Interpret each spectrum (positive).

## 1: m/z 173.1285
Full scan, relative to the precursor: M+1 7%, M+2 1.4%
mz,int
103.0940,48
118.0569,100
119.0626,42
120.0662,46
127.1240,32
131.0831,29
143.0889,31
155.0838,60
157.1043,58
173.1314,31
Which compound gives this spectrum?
Tentative composition C8H17N2O2+. This scan alone may not settle the call. Some main peaks are unassigned, so the spectrum may be mixed. Eluted at 360 s. Energy setting: 15.

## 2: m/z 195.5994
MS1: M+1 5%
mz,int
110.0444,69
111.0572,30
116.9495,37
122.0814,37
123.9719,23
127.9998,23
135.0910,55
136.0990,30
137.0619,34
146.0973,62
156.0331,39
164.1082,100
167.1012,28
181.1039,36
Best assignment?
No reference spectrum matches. No confident formula. Eluted at 445 s. Energy setting: 15.

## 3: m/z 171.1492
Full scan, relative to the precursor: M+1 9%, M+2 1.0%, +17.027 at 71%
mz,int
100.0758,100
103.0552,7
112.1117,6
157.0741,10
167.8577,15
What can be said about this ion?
Tentative composition C9H19N2O+. (p = 0.83). Eluted at 492 s. Energy setting: 15.
Peak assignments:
  112.1117 C7H14N+
  100.0758 C5H10NO+

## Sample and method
MS platform: Waters SYNAPT G2-S
